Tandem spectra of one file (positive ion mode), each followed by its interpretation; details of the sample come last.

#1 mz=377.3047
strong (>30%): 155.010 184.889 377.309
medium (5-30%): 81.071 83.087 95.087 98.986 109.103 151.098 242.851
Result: Low-mass fragments fit 151.098 C7H11N4+. Formula: undetermined. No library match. It comes off at 4.5 min.

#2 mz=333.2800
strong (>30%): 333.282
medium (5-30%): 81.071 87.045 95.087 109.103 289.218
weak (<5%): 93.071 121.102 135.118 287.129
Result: Low-mass fragments fit 87.045 C4H7O2+. Formula: undetermined. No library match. It comes off at 4.5 min.

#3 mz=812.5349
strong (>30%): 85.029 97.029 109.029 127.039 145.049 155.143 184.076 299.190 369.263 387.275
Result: Low-mass fragments fit 155.143 C10H19O+, 127.039 C6H7O3+, 109.029 C6H5O2+. Formula: undetermined. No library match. It comes off at 4.5 min.

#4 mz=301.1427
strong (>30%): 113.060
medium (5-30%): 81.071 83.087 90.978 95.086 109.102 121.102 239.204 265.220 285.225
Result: Low-mass fragments fit 113.060 C6H9O2+, 109.102 C8H13+, 95.086 C7H11+. Tentative formulas, best first: C18H21O4+, score 0.32. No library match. It comes off at 4.5 min.

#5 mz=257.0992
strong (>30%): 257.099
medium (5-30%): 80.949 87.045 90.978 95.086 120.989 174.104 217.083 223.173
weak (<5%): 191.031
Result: Low-mass fragments fit 87.045 C4H7O2+. Formula: undetermined. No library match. It comes off at 4.7 min.

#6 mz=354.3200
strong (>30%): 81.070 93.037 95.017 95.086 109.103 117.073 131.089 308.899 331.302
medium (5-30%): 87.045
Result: Low-mass fragments fit 95.086 C7H11+, 87.045 C4H7O2+, 81.070 C6H9+. Formula: undetermined. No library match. It comes off at 4.7 min.

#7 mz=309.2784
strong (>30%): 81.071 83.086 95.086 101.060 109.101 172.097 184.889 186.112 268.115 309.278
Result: Assigned ions: 109.101 C8H13+, 101.060 C5H9O2+, 95.086 C7H11+, 83.086 C6H11+, 81.071 C6H9+. Composition C20H37O2+; not identified further. It comes off at 4.7 min.

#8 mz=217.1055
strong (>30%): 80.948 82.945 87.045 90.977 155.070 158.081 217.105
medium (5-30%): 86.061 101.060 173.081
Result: Tentative composition C9H14N4NaO+. This spectrum alone may not be enough to confirm it. It comes off at 4.7 min.

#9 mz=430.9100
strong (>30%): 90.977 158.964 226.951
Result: Reads as inorganic or metal-containing ion. (p = 0.80). It comes off at 4.8 min.

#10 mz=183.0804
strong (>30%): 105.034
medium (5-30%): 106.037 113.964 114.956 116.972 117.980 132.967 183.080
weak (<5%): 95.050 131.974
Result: Neutral losses: C6H6 to 105.034. Assigned ions: 105.034 C7H5O+, 95.050 C6H7O+. [M+H]+ of C13H10O; probably Benzophenone, O=C(c1ccccc1)c1ccccc1 or a near isomer. Likely class: Benzene and substituted derivatives. (p = 0.78). It comes off at 4.8 min.
Possible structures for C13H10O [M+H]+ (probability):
- Benzophenone, O=C(c1ccccc1)c1ccccc1, p=39%
- none of these, p=61%

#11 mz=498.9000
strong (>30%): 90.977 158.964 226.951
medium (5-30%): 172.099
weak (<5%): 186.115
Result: Reads as salt cluster ion (C7H3O10F6Na6+). (p = 0.96). It comes off at 4.8 min.

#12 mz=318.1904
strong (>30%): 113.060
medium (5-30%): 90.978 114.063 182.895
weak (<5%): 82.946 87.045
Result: Tentative composition C15H28NO6+. This ion alone may not settle the call. (p = 0.73). It comes off at 4.9 min.

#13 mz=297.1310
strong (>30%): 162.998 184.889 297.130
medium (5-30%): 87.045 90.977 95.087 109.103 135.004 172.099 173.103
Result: Low-mass fragments fit 173.103 C6H13N4O2+, 87.045 C4H7O2+. Formula: undetermined. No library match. It comes off at 5.0 min.

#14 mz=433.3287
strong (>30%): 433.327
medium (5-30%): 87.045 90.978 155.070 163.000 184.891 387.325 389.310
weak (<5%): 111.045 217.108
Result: Low-mass fragments fit 155.070 C8H11O3+. Formula: undetermined. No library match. It comes off at 5.0 min.

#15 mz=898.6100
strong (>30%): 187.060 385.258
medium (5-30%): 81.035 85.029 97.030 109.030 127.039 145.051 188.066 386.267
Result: Low-mass fragments fit 145.051 C7H5N4+, 127.039 C6H7O3+, 85.029 C4H5O2+. Formula: undetermined. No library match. It comes off at 5.1 min.

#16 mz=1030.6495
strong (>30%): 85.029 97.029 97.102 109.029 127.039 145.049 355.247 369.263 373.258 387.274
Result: Low-mass fragments fit 127.039 C6H7O3+, 97.029 C5H5O2+, 85.029 C4H5O2+. Formula: undetermined. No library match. It comes off at 5.1 min.

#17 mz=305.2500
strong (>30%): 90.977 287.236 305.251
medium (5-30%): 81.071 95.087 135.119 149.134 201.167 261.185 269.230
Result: Neutral losses: 2 H2O to 269.230. Formula: undetermined. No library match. It comes off at 5.2 min.

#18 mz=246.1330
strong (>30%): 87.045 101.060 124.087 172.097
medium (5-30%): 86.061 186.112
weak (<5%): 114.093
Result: Neutral losses: C2H4O2 to 186.112. Fragment formulas: 186.112 C9H16NO3+, 172.097 C8H14NO3+, 101.060 C5H9O2+, 87.045 C4H7O2+. C11H20NO5+; most likely C11H19NO5 as [M+H]+. No structure assigned. Likely class: Carboxylic acids and derivatives. (p = 0.92). It comes off at 5.3 min.
Possible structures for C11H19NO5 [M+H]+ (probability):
- CCC(=O)OCCN(CCOC(C)=O)C(C)=O (in silico), p=14%
- CCC(=O)N(CCOC(C)=O)CCOC(C)=O (in silico), p=5%
- none of these, p=81%

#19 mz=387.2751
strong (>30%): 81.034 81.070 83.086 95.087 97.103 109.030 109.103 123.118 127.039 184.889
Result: Low-mass fragments fit 127.039 C6H7O3+, 81.070 C6H9+, 81.034 C5H5O+. Formula: undetermined. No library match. It comes off at 5.4 min.

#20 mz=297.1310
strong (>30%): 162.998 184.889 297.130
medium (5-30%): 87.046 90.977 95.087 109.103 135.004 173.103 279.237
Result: Low-mass fragments fit 173.103 C6H13N4O2+. Formula: undetermined. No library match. It comes off at 5.4 min.

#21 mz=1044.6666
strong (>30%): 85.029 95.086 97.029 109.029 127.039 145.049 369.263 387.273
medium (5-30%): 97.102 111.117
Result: Low-mass fragments fit 127.039 C6H7O3+, 97.029 C5H5O2+, 85.029 C4H5O2+. Formula: undetermined. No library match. It comes off at 5.4 min.

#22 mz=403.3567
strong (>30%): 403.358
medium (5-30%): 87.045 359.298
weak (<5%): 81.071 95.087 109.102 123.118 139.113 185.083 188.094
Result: Assigned ions: 95.087 C7H11+, 87.045 C4H7O2+. Tentative composition C27H47O2+. It comes off at 5.5 min.

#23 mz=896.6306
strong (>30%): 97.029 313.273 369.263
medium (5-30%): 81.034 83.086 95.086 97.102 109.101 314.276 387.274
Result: Low-mass fragments fit 97.102 C7H13+, 97.029 C5H5O2+, 95.086 C7H11+. Formula: undetermined. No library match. It comes off at 5.5 min.

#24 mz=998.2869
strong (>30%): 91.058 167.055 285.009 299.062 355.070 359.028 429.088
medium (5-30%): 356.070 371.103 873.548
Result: Reads as siloxane background ion. (p = 0.95). It comes off at 5.5 min.

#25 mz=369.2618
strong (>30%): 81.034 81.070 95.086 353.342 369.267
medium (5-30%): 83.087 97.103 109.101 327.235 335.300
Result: Low-mass fragments fit 95.086 C7H11+, 81.070 C6H9+, 81.034 C5H5O+. Formula: undetermined. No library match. It comes off at 5.6 min.

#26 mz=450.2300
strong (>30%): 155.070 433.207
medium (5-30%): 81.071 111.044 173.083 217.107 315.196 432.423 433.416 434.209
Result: Low-mass fragments fit 155.070 C8H11O3+, 111.044 C6H7O2+. Formula: undetermined. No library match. It comes off at 5.6 min.

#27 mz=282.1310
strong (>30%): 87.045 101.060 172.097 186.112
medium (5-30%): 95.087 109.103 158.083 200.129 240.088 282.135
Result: Low-mass fragments fit 101.060 C5H9O2+, 87.045 C4H7O2+. Formula: undetermined. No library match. It comes off at 5.6 min.

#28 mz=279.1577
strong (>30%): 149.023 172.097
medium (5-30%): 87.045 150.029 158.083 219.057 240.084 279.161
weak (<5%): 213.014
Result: C16H23O4+; most likely C16H22O4 as [M+H]+. No structure assigned. Likely class: Benzene and substituted derivatives. (p = 0.76). It comes off at 5.6 min.
Possible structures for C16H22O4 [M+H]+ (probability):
- Dibutyl phthalate, CCCCOC(=O)c1ccccc1C(=O)OCCCC, p=26%
- Diisobutyl phthalate, CC(C)COC(=O)c1ccccc1C(=O)OCC(C)C, p=3%
- none of these, p=71%

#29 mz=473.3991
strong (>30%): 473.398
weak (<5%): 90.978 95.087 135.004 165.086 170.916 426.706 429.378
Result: Tentative composition C31H53O3+. This scan alone may not settle the call. It comes off at 5.6 min.

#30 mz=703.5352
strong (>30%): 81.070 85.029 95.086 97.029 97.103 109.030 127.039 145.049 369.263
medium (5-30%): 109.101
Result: Low-mass fragments fit 127.039 C6H7O3+, 95.086 C7H11+, 85.029 C4H5O2+. Formula: undetermined. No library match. It comes off at 5.7 min.

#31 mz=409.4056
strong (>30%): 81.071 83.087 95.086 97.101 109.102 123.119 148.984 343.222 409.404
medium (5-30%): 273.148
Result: Low-mass fragments fit 97.101 C7H13+, 95.086 C7H11+. Formula: undetermined. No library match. It comes off at 5.9 min.

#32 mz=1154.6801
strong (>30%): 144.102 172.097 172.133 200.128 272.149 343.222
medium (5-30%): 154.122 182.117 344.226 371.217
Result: Fragments: 343.222 C17H31N2O5+, 172.133 C9H18NO2+, 144.102 C7H14NO2+. C56H96N7O18+; most likely C56H92N6O18 as [M+NH4]+. No structure assigned. (p = 0.84). It comes off at 6.1 min.

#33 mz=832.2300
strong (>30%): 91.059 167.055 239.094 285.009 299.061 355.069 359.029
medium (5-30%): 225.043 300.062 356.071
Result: Reads as siloxane background ion. (p = 0.95). It comes off at 6.2 min.

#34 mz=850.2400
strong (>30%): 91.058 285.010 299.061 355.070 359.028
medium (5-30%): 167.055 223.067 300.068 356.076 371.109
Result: Reads as siloxane background ion. (p = 0.95). It comes off at 6.2 min.

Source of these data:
Species: Rothia sp.
MS platform: Q-Exactive
Study design: Non-targeted LC-MS/MS profiling of methanol extracts from two Rothia isolates, with an agar blank, to look at their metabolites including valinomycin. The design compares two isolates.
Preparation in this study: Methanol extracts of Rothia isolates analysed by non-targeted LC-MS/MS on a Q-Exactive.
Strain: isolate 4
Extract: methanol
Project: Rothia Isolates
Tags: Metabolic profile, Rothia, Valinomycin, non-targeted LC-MS/MS
Accession: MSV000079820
